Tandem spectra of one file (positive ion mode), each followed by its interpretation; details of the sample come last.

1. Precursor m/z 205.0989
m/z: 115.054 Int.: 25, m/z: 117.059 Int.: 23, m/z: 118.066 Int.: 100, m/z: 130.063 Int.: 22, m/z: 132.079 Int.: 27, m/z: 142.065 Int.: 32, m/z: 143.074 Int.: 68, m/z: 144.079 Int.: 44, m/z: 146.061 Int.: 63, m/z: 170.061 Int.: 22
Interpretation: Ion C11H13N2O2+, likely [M+H]+ of C11H12N2O2; structure open. This scan alone may not settle the call. RT = 35 s.
Ranked candidates for C11H12N2O2 [M+H]+: Tryptophan, NC(Cc1c[nH]c2ccccc12)C(=O)O (30%) | not listed (70%)
Fragment ions: 115.054 C9H7+ | 118.066 C8H8N+ | 142.065 C10H8N+ | 143.074 C10H9N+• | 146.061 C9H8NO+ | 170.061 C11H8NO+

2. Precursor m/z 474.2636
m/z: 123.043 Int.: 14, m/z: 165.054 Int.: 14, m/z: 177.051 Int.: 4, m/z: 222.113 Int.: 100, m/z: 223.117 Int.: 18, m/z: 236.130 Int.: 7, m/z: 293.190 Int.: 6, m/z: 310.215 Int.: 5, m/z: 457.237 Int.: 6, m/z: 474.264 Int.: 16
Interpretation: Likely Di-dihydrocaffeoyl spermidine, O=C(CCc1ccc(O)c(O)c1)NCCCCNCCCNC(=O)CCc1ccc(O)c(O)c1 (C25H35N3O6, [M+H]+). RT = 37 s.
Ranked candidates for C25H35N3O6 [M+H]+: Di-dihydrocaffeoyl spermidine, O=C(CCc1ccc(O)c(O)c1)NCCCCNCCCNC(=O)CCc1ccc(O)c(O)c1 (75%) | NCCCCN(CCCNC(=O)CCc1ccc(O)c(O)c1)C(=O)CCc1ccc(O)c(O)c1 (6%) | NCCCNCCCCN(C(=O)CCc1ccc(O)c(O)c1)C(=O)CCc1ccc(O)c(O)c1 (3%) | NCCCN(CCCCNC(=O)CCc1ccc(O)c(O)c1)C(=O)CCc1ccc(O)c(O)c1 (3%) | not listed (13%)
Fragment ions: 123.043 C7H7O2+ | 165.054 C9H9O3+ | 177.051 C5H9N2O5+ | 222.113 C12H16NO3+ | 293.190 C21H25O+ | 474.264 precursor

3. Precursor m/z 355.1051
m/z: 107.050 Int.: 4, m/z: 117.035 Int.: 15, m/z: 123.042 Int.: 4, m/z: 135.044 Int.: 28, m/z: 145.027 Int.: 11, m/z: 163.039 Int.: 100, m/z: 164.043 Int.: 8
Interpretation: Ion C16H19O9+, likely [M+H]+ of C16H18O9; structure open. This scan alone may not settle the call. RT = 37 s.
Ranked candidates for C16H18O9 [M+H]+: Chlorogenic Acid, O=C(C=Cc1ccc(O)c(O)c1)OC1CC(O)(C(=O)O)CC(O)C1O (9%) | O=COC1(O)CC(O)C(O)C(OC(=O)C=Cc2ccc(O)c(O)c2)C1 (5%) | not listed (86%)
Fragment ions: 135.044 C8H7O2+ | 163.039 C9H7O3+

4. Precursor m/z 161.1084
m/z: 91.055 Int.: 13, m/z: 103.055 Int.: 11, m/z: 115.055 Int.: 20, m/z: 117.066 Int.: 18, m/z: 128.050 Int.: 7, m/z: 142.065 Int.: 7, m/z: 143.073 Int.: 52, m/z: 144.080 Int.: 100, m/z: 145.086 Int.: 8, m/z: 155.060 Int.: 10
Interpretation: Likely Tryptamine, NCCc1c[nH]c2ccccc12 (C10H12N2, [M+H]+). RT = 40 s.
Ranked candidates for C10H12N2 [M+H]+: Tryptamine, NCCc1c[nH]c2ccccc12 (83%) | not listed (17%)
Fragment ions: 103.055 C8H7+ | 115.055 C9H7+ | 143.073 C10H9N+• | 144.080 C10H10N+

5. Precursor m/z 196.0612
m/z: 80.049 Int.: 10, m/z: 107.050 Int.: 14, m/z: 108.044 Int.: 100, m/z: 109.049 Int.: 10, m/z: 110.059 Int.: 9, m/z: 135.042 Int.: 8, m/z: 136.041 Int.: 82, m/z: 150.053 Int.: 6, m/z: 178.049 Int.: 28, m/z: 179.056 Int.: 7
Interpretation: Best structure, with high confidence: N-Acetyl Mesalazine, CC(=O)Nc1ccc(O)c(C(=O)O)c1 (C9H9NO4, [M+H]+). This scan alone may not settle the call. RT = 44 s.
Ranked candidates for C9H9NO4 [M+H]+: N-Acetyl Mesalazine, CC(=O)Nc1ccc(O)c(C(=O)O)c1 (91%) | not listed (9%)
Fragment ions: 80.049 C5H6N+ | 107.050 C7H7O+ | 108.044 C6H6NO+ | 178.049 C9H8NO3+

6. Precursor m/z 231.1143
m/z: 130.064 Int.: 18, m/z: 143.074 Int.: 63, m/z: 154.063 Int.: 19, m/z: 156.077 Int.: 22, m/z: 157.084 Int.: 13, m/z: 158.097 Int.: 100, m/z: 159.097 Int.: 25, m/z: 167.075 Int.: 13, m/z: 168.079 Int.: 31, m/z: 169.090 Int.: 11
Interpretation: Ion C13H15N2O2+, likely [M+H]+ of C13H14N2O2; structure open. RT = 45 s

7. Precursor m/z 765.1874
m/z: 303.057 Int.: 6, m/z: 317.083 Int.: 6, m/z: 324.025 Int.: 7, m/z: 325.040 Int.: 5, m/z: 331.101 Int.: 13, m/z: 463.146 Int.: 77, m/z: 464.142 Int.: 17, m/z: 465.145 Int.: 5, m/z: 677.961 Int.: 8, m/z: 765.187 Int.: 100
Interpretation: Ion C32H38NaO20+, likely [M+Na]+ of C32H38O20; structure open. This scan alone may not settle the call. RT = 46 s.
Ranked candidates for C32H38O20 [M+Na]+: Helicianeoide B, CC1OC(Oc2c(-c3ccc(O)c(O)c3)oc3cc(O)cc(O)c3c2=O)C(OC2OC(COC3OCC(O)C(O)C3O)C(O)C(O)C2O)C(O)C1O (14%) | CC1OC(OCC2OC(Oc3c(-c4ccc(O)c(O)c4)oc4cc(O)cc(O)c4c3=O)C(OC3OCC(O)(CO)C3O)C(O)C2O)C(O)C(O)C1O (11%) | quercetin 3-(2G-xylosylrutinoside), CC1OC(OCC2OC(Oc3c(-c4ccc(O)c(O)c4)oc4cc(O)cc(O)c4c3=O)C(OC3OCC(O)C(O)C3O)C(O)C2O)C(O)C(O)C1O (5%) | CC1OC(OCC2OC(Oc3c(-c4ccc(O)c(O)c4)oc4cc(O)cc(O)c4c3=O)C(O)C(OC3OCC(O)C(O)C3O)C2O)C(O)C(O)C1O (4%) | camellianoside, CC1OC(OCC2OC(Oc3c(-c4ccc(O)c(O)c4)oc4cc(O)cc(O)c4c3=O)C(O)C(O)C2O)C(O)C(OC2OCC(O)C(O)C2O)C1O (3%) | not listed (63%)
Fragment ions: 303.057 C8H15O12+ | 317.083 C11H18NaO9+ | 463.146 C19H27O13+ | 464.142 C24H25NaO8+• | 765.187 precursor

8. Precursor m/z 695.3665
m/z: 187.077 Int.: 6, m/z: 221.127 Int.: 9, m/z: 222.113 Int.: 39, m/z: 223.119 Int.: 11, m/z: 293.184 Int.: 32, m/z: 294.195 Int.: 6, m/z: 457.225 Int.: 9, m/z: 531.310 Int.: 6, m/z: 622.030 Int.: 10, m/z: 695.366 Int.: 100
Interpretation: Ion C37H51N4O9+, likely [M+H]+ of C37H50N4O9; structure open. RT = 49 s.
Ranked candidates for C37H50N4O9 [M+H]+: NCCCN(CCCCN(CCCNC(=O)CCc1ccc(O)c(O)c1)C(=O)CCc1ccc(O)c(O)c1)C(=O)CCc1ccc(O)c(O)c1 (24%) | O=C(CCc1ccc(O)c(O)c1)NCCCNCCCCN(CCCNC(=O)CCc1ccc(O)c(O)c1)C(=O)CCc1ccc(O)c(O)c1 (in silico) (11%) | not listed (65%)
Fragment ions: 222.113 C12H16NO3+ | 294.195 C19H24N3+ | 695.366 precursor

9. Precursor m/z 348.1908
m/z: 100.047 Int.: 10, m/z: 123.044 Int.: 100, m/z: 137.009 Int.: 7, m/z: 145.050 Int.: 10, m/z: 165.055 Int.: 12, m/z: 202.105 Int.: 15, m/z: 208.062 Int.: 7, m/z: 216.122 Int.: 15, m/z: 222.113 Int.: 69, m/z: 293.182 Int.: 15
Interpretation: No formula scored well. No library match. RT = 51 s

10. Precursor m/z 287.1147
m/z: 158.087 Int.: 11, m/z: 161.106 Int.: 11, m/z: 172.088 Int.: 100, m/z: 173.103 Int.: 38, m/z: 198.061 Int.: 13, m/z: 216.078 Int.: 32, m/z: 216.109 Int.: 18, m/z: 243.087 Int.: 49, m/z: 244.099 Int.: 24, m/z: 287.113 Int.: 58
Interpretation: Likely 10-(2-hydroxyethyl)-7,8-dimethylbenzo[g]pteridine-2,4-dione, Cc1cc2nc3c(=O)[nH]c(=O)nc-3n(CCO)c2cc1C (C14H14N4O3, [M+H]+). Likely class: Pteridines and derivatives. RT = 52 s.
Ranked candidates for C14H14N4O3 [M+H]+: 10-(2-hydroxyethyl)-7,8-dimethylbenzo[g]pteridine-2,4-dione, Cc1cc2nc3c(=O)[nH]c(=O)nc-3n(CCO)c2cc1C (70%) | not listed (30%)
Fragment ions: 172.088 C12H12O+• | 243.087 C12H11N4O2+ | 287.113 precursor

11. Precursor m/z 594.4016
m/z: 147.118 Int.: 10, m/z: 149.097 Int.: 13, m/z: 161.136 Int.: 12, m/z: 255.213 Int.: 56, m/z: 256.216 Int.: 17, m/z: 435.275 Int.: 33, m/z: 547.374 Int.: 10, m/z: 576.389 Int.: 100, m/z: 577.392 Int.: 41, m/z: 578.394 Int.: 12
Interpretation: Ion formula probably C33H56NO8+. This scan alone may not settle the call. RT = 74 s.
Fragment ions: 147.118 C11H15+ | 149.097 C10H13O+ | 435.275 C25H39O6+ | 576.389 C33H54NO7+

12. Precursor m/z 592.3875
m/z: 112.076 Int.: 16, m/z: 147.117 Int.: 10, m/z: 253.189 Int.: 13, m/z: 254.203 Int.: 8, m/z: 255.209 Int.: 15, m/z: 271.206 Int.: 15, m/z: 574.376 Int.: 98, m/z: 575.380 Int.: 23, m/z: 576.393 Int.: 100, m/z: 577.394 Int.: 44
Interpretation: Ion C33H54NO8+, likely [M+H]+ of C33H53NO8; structure open. RT = 98 s

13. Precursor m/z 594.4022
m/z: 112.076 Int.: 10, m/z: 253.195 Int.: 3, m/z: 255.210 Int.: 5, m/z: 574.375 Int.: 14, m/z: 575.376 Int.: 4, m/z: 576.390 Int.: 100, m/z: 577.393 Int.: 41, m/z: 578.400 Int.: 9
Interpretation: Ion formula probably C33H56NO8+. Likely class: Steroids and steroid derivatives. RT = 99 s.
Fragment ions: 112.076 C6H10NO+ | 255.210 C19H27+ | 576.390 C33H54NO7+

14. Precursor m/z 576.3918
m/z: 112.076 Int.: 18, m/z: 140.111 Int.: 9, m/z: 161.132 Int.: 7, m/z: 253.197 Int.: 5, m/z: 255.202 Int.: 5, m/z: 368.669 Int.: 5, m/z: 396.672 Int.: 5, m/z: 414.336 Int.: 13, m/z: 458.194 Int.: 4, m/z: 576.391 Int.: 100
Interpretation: Ion C33H54NO7+, likely [M+H]+ of C33H53NO7; structure open. RT = 100 s

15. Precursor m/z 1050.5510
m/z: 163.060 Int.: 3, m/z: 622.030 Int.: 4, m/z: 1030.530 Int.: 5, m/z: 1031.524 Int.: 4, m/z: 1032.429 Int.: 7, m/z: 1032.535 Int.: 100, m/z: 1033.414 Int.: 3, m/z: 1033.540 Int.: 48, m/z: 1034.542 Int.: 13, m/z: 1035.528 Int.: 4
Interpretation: Ion C50H84NO22+, likely [M+H]+ of C50H83NO22; structure open. This scan alone may not settle the call. RT = 100 s.
Ranked candidates for C50H83NO22 [M+H]+: Lycoperoside H, CC1CNC2C(C)C3C(CC4C5CCC6CC(OC7OC(CO)C(OC8OC(CO)C(O)C(OC9OCC(O)C(O)C9O)C8OC8OC(CO)C(O)C(O)C8O)C(O)C7O)CCC6(C)C5CCC43C)OC2(O)C1 (15%) | CC1CNC2(OC3CC4C5CCC6CC(OC7OC(CO)C(OC8OC(CO)C(O)C(OC9OCC(O)C(O)C9O)C8OC8OC(CO)C(O)C(O)C8O)C(O)C7O)CCC6(C)C5CCC4(C)C3C2C)C(O)C1 (in silico) (12%) | not listed (73%)
Fragment ions: 1032.535 C50H82NO21+

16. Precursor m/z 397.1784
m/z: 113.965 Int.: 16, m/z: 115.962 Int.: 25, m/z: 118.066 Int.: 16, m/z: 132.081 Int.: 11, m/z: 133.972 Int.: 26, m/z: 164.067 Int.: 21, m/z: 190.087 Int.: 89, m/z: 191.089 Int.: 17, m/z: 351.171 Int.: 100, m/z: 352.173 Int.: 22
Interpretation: [M+H]+ of C22H24N2O5; a weak lead is Benazeprilat, O=C(O)CN1C(=O)C(NC(CCc2ccccc2)C(=O)O)CCc2ccccc21 or something close to it. RT = 103 s.
Ranked candidates for C22H24N2O5 [M+H]+: Benazeprilat, O=C(O)CN1C(=O)C(NC(CCc2ccccc2)C(=O)O)CCc2ccccc21 (68%) | CC(C(=O)O)N1C(=O)C(NC(CCc2ccccc2)C(=O)O)Cc2ccccc21 (4%) | not listed (28%)
Fragment ions: 118.066 C8H8N+ | 132.081 C9H10N+ | 190.087 C11H12NO2+ | 351.171 C21H23N2O3+

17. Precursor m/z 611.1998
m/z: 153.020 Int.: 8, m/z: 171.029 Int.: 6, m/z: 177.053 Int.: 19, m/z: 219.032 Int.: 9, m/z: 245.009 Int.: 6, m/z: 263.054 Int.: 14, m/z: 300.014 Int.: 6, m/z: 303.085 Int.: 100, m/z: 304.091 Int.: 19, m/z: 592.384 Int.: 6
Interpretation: The ion is C28H35O15+. RT = 104 s

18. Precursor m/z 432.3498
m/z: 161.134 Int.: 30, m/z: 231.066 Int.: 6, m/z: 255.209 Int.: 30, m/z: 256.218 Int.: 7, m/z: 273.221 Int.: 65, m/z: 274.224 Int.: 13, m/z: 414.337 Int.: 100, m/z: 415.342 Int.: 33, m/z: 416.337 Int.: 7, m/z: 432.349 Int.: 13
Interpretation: Ion C27H46NO3+, likely [M+H]+ of C27H45NO3; structure open. Likely class: Steroids and steroid derivatives. This scan alone may not settle the call. RT = 110 s.
Ranked candidates for C27H45NO3 [M+H]+: CC1CNC2C(C)C3C(CC4C5CCC6CC(O)CCC6(C)C5CCC43C)OC2(O)C1 (28%) | CC1CNC2(CC1O)OC1CC3C4CCC5CC(O)CCC5(C)C4CCC3(C)C1C2C (5%) | Peimine, CC1CCC2N(C1)CC1C3CC4C(CC(O)C5CC(O)CCC54C)C3CCC1C2(C)O (3%) | not listed (64%)
Fragment ions: 161.134 C12H17+ | 273.221 C19H29O+ | 414.337 C27H44NO2+ | 432.349 precursor

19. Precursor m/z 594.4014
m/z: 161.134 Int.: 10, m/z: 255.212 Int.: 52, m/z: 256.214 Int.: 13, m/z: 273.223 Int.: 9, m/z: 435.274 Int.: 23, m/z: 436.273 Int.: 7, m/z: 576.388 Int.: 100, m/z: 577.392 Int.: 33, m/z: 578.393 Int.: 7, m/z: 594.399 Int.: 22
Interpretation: Neutral losses: H2O to 576.388. No formula scored well. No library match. RT = 122 s

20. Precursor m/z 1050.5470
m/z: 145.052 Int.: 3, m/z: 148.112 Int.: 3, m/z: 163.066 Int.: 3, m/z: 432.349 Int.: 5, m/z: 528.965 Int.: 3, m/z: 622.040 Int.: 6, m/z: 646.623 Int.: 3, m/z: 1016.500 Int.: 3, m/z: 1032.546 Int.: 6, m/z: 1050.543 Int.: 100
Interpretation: Ion formula probably C50H84NO22+. This scan alone may not settle the call. RT = 126 s

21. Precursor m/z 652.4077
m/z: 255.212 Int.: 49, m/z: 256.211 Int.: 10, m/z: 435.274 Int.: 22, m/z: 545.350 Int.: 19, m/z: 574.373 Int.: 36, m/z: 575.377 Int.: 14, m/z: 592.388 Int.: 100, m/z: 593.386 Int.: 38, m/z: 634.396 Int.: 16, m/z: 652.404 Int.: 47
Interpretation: Ion C35H58NO10+, likely [M+H]+ of C35H57NO10; structure open. RT = 130 s.
Ranked candidates for C35H57NO10 [M+H]+: CC(=O)OC1CC(CO)CNC12OC1CC3C4CCC5CC(OC6OC(CO)C(O)C(O)C6O)CCC5(C)C4CCC3(C)C1C2C (in silico) (21%) | not listed (79%)
Fragment ions: 255.212 C19H27+ | 435.274 C25H39O6+ | 545.350 C32H49O7+ | 574.373 C33H52NO7+ | 592.388 C33H54NO8+ | 634.396 C35H56NO9+ | 652.404 precursor

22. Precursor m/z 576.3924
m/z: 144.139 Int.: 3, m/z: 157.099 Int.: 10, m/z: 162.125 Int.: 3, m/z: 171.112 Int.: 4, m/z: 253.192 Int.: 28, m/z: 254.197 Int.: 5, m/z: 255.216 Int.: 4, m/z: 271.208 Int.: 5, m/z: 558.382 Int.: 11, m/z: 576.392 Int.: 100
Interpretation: The ion is C33H54NO7+. This scan alone may not settle the call. RT = 132 s

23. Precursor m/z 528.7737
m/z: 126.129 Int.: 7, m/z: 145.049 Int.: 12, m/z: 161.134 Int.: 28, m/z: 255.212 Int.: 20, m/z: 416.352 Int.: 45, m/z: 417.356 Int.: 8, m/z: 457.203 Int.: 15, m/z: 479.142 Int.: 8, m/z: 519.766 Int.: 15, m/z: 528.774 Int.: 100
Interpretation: No formula scored well. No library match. RT = 135 s

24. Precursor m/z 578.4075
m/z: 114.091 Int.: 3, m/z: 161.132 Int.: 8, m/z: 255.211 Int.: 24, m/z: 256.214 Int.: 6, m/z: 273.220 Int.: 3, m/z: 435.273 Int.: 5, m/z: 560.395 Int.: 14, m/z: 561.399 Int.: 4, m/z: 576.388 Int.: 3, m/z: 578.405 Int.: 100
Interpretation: Likely CC1CCC2(NC1)OC1CC3C4CCC5CC(OC6OC(CO)C(O)C(O)C6O)CCC5(C)C4CCC3(C)C1C2C or a close isomer (C33H55NO7, [M+H]+). RT = 136 s.
Ranked candidates for C33H55NO7 [M+H]+: CC1CCC2(NC1)OC1CC3C4CCC5CC(OC6OC(CO)C(O)C(O)C6O)CCC5(C)C4CCC3(C)C1C2C (71%) | not listed (29%)
Fragment ions: 114.091 C6H12NO+ | 161.132 C12H17+ | 255.211 C19H27+ | 273.220 C19H29O+ | 435.273 C25H39O6+ | 560.395 C33H54NO6+ | 578.405 precursor

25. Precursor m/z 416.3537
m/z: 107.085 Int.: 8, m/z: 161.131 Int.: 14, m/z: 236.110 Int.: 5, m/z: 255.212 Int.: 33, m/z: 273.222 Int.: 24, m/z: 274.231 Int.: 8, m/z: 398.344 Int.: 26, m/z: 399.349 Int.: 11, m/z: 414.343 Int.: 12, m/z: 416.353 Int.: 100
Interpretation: [M+H]+ of C27H45NO2; best candidate, uncertain: Tomatidine, CC1CCC2(NC1)OC1CC3C4CCC5CC(O)CCC5(C)C4CCC3(C)C1C2C. Likely class: Steroids and steroid derivatives. This scan alone may not settle the call. RT = 136 s.
Ranked candidates for C27H45NO2 [M+H]+: Tomatidine, CC1CCC2(NC1)OC1CC3C4CCC5CC(O)CCC5(C)C4CCC3(C)C1C2C (52%) | C=C(CN)CCC1OC2CC3C4CCC5CC(O)CCC5(C)C4CCC3(C)C2C1C (3%) | not listed (45%)
Fragment ions: 107.085 C8H11+ | 255.212 C19H27+ | 273.222 C19H29O+ | 398.344 C27H44NO+ | 416.353 precursor

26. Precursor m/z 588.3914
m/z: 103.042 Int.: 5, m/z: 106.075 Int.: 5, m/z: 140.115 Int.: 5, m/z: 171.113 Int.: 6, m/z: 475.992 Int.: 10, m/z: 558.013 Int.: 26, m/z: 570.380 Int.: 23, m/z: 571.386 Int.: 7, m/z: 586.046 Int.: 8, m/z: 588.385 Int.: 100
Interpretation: Neutral losses: H2O to 570.380. No formula scored well. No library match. RT = 138 s

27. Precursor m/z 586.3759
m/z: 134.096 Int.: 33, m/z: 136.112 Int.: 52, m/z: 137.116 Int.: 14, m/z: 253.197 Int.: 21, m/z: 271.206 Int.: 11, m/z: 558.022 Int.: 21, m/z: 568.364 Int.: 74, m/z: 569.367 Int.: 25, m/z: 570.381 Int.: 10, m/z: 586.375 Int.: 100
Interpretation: Ion C34H52NO7+, likely [M+H]+ of C34H51NO7; structure open. This scan alone may not settle the call. RT = 140 s.
Fragment ions: 134.096 C9H12N+ | 136.112 C9H14N+ | 271.206 C19H27O+ | 568.364 C34H50NO6+ | 586.375 precursor

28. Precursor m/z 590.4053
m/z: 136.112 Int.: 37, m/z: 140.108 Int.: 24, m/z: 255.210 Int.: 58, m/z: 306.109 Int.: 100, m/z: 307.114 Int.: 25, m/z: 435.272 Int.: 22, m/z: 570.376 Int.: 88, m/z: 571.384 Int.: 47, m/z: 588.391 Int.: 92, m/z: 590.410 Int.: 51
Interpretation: Ion formula probably C34H56NO7+. This scan alone may not settle the call. RT = 144 s

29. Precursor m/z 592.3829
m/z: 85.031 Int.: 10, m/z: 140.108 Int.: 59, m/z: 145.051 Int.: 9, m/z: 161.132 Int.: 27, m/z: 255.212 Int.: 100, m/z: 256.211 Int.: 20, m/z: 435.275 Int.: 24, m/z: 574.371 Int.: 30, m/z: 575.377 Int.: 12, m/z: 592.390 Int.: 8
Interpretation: Ion C33H54NO8+, likely [M+H]+ of C33H53NO8; structure open. RT = 150 s.
Ranked candidates for C33H53NO8 [M+H]+: CC1CNC2(OC3CC4C5CCC6CC(OC7OC(CO)C(O)C(O)C7O)CCC6(C)C5CCC4(C)C3C2C)C(=O)C1 (in silico) (11%) | CC1CN=C(C(C)C2CCC3C4CC(O)C5CC(OC6OC(CO)C(O)C(O)C6O)CCC5(C)C4CCC23C)CC1=O (in silico) (4%) | not listed (85%)
Fragment ions: 140.108 C8H14NO+ | 161.132 C12H17+ | 255.212 C19H27+ | 435.275 C25H39O6+ | 592.390 precursor

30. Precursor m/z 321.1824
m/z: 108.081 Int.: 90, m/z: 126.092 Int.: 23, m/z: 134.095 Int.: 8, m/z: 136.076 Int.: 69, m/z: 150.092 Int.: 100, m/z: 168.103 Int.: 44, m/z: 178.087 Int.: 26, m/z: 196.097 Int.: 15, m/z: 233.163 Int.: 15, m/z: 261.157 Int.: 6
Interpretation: Ion C17H25N2O4+, likely [M+H]+ of C17H24N2O4; structure open. RT = 155 s.
Fragment ions: 108.081 C7H10N+ | 126.092 C7H12NO+ | 136.076 C8H10NO+ | 150.092 C9H12NO+ | 168.103 C9H14NO2+ | 178.087 C10H12NO2+ | 196.097 C10H14NO3+

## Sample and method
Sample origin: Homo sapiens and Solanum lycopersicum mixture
MS platform: maXis
Preparation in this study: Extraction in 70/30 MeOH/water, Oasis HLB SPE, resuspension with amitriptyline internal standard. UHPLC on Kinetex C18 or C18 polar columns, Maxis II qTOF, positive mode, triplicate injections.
Sample metadata: extract: 70/30 methanol/water, SPE Oasis HLB; serum percent: 0; material: mixture of human serum (NIST SRM 1950), human fecal extracts and tomato seedling extract
Title: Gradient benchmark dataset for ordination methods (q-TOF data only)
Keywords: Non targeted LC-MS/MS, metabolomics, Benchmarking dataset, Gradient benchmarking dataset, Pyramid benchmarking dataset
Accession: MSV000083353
